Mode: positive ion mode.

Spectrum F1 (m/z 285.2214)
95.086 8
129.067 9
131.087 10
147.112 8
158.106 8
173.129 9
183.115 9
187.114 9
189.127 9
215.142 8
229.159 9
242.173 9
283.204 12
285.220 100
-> Precursor loses C4H8 to 229.159. Best ion formula, uncertain: C20H29O+. It comes off at 7.8 min.

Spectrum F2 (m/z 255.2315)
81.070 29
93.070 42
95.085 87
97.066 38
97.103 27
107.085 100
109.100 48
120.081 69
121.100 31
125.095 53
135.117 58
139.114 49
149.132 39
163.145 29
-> Low-mass fragments fit 97.103 C7H13+. It comes off at 8.0 min.

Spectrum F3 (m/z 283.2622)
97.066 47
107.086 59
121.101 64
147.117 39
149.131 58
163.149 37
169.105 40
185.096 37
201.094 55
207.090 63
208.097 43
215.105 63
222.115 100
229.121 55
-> Fragment formulas: 149.131 C11H17+, 121.101 C9H13+, 107.086 C8H11+. Best ion formula, uncertain: C18H35O2+. Much of the strong signal is not assigned to this ion. It comes off at 8.1 min.

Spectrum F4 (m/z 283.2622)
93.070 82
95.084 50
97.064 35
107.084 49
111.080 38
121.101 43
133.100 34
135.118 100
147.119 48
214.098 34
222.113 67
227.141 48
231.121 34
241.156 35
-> Best ion formula, uncertain: C18H35O2+. Much of the strong signal is not assigned to this ion. It comes off at 8.1 min.

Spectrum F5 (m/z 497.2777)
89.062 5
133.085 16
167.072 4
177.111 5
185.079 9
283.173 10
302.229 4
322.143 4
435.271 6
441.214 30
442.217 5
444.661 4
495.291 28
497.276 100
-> Precursor loses C4H8 to 441.214. Low-mass fragments fit 89.062 C4H9O2+. Possible markers: 89.062 (polyethylene glycol unit). It comes off at 8.1 min.

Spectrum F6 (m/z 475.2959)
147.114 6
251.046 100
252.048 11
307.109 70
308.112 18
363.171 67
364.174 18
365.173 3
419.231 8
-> Fragments: 419.231 C24H36O4P+, 363.171 C20H28O4P+, 307.109 C16H20O4P+, 251.046 C12H12O4P+. [M+H]+ of C28H43O4P; best candidate, uncertain: bis(2,4-ditert-butylphenyl) hydrogen phosphate, CC(C)(C)c1ccc(OP(=O)(O)Oc2ccc(C(C)(C)C)cc2C(C)(C)C)c(C(C)(C)C)c1. It comes off at 8.1 min.
Structure candidates for C28H43O4P [M+H]+, most likely first: bis(2,4-ditert-butylphenyl) hydrogen phosphate, CC(C)(C)c1ccc(OP(=O)(O)Oc2ccc(C(C)(C)C)cc2C(C)(C)C)c(C(C)(C)C)c1 (56%); not listed (44%)

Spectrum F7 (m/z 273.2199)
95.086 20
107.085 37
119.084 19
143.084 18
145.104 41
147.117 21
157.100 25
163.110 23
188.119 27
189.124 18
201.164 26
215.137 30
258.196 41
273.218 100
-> Assigned ions: 201.164 C15H21+, 157.100 C12H13+, 147.117 C11H15+, 119.084 C9H11+, 107.085 C8H11+, 95.086 C7H11+. Best ion formula, uncertain: C19H29O+. It comes off at 8.2 min.

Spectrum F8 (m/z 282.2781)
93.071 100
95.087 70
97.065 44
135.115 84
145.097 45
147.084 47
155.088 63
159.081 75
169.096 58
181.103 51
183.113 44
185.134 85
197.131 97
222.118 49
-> Best ion formula, uncertain: C18H36NO+. A better scan would help confirm this. Much of the strong signal is not assigned to this ion. It comes off at 8.2 min.

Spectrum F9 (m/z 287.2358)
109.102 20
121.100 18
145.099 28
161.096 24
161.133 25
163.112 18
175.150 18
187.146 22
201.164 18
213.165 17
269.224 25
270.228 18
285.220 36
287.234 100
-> Precursor loses H2O to 269.224. Ion formula C20H31O+; adduct and structure open. It comes off at 8.2 min.

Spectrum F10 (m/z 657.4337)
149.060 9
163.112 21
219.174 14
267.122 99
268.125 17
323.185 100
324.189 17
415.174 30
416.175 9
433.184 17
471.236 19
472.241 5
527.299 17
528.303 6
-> [M+H]+ of C39H60O8; best candidate, uncertain: CC(C)(C)c1cc(CCC(=O)OCC(CO)(CO)COC(=O)CCc2cc(C(C)(C)C)c(O)c(C(C)(C)C)c2)cc(C(C)(C)C)c1O. Likely class: Benzene and substituted derivatives. It comes off at 8.3 min.
Structure candidates for C39H60O8 [M+H]+, most likely first: CC(C)(C)c1cc(CCC(=O)OCC(CO)(CO)COC(=O)CCc2cc(C(C)(C)C)c(O)c(C(C)(C)C)c2)cc(C(C)(C)C)c1O (65%); CC(C)(C)c1cc(CCC(=O)OCC(C)(COC(=O)CCc2cc(C(C)(C)C)c(O)c(C(C)(C)C)c2)C(O)O)cc(C(C)(C)C)c1O (7%); not listed (28%)

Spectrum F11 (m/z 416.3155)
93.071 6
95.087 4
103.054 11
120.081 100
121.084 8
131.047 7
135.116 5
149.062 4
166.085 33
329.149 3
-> Tentatively the lipid FA 17:1 amide of phenylalanine (C26H41NO3, [M+H]+). It comes off at 8.4 min.

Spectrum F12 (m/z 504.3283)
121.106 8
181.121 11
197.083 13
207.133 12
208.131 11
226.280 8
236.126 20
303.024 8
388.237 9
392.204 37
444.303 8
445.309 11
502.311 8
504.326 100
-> Likely formula C27H47NO6 ([M+Na]+, ion C27H47NNaO6+). A better scan would help confirm this. It comes off at 8.4 min.

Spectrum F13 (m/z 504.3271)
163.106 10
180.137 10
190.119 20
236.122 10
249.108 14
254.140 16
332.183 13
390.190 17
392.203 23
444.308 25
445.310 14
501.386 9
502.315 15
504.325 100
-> Precursor loses C2H4O2 to 444.308. Likely formula C27H47NO6 ([M+Na]+, ion C27H47NNaO6+). A better scan would help confirm this. It comes off at 8.4 min.

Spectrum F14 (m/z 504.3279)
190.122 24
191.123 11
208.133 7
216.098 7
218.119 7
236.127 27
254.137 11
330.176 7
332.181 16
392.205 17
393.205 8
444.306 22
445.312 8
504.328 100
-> Precursor loses C2H4O2 to 444.306. Best ion formula, uncertain: C27H47NNaO6+. It comes off at 8.5 min.

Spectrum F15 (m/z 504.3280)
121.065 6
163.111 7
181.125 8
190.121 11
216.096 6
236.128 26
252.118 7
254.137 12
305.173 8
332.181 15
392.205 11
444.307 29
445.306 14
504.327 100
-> Precursor loses C2H4O2 to 444.307. Likely formula C27H47NO6 ([M+Na]+, ion C27H47NNaO6+). A better scan would help confirm this. It comes off at 8.5 min.

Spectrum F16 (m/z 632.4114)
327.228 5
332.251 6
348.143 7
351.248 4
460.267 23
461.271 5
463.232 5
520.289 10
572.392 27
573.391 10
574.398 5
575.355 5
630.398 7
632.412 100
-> Precursor loses C2H4O2 to 572.392. Best ion formula, uncertain: C34H59NNaO8+. A better scan would help confirm this. It comes off at 8.7 min.

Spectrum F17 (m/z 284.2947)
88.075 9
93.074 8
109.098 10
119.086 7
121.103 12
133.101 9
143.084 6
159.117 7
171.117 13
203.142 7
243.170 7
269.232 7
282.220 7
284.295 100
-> Peaks explained: 121.103 C9H13+, 88.075 C4H10NO+. Best ion formula, uncertain: C18H38NO+. It comes off at 8.8 min.

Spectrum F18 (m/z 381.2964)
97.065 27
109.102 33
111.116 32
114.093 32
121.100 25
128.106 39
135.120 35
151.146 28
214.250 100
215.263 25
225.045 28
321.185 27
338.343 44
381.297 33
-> Low-mass fragments fit 111.116 C8H15+, 109.102 C8H13+. It comes off at 8.8 min.

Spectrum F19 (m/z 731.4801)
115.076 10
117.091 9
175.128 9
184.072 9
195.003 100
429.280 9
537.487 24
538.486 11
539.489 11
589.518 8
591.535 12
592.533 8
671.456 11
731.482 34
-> Precursor loses C2H4O2 to 671.456. Likely formula C37H73O10P ([M+Na]+, ion C37H73NaO10P+). It comes off at 9.0 min.

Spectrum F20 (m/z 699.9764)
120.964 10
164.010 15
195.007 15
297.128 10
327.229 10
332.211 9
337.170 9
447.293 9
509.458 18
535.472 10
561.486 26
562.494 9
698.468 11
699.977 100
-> No confident match or formula. It comes off at 9.0 min.

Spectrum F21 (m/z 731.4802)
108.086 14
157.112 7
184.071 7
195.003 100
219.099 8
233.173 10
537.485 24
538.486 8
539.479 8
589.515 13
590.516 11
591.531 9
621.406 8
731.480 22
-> Likely formula C37H73O10P ([M+Na]+, ion C37H73NaO10P+). It comes off at 9.0 min.

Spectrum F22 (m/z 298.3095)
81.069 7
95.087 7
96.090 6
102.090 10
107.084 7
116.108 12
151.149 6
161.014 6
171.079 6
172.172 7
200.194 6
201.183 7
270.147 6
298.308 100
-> Peaks explained: 116.108 C6H14NO+, 102.090 C5H12NO+. Best ion formula, uncertain: C19H40NO+. It comes off at 9.0 min.

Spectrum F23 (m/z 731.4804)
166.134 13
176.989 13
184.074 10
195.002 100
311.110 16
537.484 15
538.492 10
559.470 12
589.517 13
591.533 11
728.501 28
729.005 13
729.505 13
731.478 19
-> Likely formula C37H73O10P ([M+Na]+, ion C37H73NaO10P+). It comes off at 9.1 min.

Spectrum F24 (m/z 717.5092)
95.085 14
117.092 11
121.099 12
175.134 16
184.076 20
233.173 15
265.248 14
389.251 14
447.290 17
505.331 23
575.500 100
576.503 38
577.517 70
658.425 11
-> Likely formula C39H73O9P ([M+H]+, ion C39H74O9P+). It comes off at 9.1 min.
Structure candidates for C39H73O9P [M+H]+, most likely first: CCCCCCC=CCCCCCCCCCC(=O)OC(COC(=O)CCCCCCCC=CCCCCCC)COP(=O)(O)OCCO (30%); Phosphatidyl ethanol, CCCCCCC=CCCCCCCCC(=O)OC(COC(=O)CCCCCCCC=CCCCCCCCC)COP(=O)(O)OCCO (27%); not listed (43%)

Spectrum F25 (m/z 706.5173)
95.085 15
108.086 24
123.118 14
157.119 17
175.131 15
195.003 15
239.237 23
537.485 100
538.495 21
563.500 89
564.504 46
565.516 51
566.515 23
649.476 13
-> Low-mass fragments fit 123.118 C9H15+. It comes off at 9.2 min.

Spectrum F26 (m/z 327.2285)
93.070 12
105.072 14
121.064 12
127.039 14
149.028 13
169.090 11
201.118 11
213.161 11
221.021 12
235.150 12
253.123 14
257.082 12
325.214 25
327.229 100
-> Best ion formula, uncertain: C20H32NaO2+. This ion alone may not settle the call. It comes off at 9.2 min.

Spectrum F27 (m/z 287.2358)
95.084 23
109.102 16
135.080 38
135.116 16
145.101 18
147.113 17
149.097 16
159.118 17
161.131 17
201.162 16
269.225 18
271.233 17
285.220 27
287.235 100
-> Precursor loses H2O to 269.225. Best ion formula, uncertain: C20H31O+. It comes off at 9.2 min.

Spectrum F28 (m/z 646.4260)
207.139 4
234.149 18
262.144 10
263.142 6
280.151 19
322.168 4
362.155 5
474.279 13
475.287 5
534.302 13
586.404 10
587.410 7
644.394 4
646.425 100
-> Precursor loses C2H4O2 to 586.404. Best ion formula, uncertain: C35H61NNaO8+. A better scan would help confirm this. It comes off at 9.3 min.

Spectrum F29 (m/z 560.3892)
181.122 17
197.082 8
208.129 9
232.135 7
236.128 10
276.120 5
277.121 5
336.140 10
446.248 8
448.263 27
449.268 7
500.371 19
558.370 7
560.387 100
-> Precursor loses C2H4O2 to 500.371. Best ion formula, uncertain: C31H55NNaO6+. A better scan would help confirm this. It comes off at 9.3 min.

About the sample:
Source given for the study: environmental samples
Acquired on: maXis
Preparation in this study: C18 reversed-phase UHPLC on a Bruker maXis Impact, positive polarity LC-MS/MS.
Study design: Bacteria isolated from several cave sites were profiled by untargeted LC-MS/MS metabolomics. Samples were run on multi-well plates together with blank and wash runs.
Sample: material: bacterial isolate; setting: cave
Data set: Cave Bacteria Metabolic Profiling
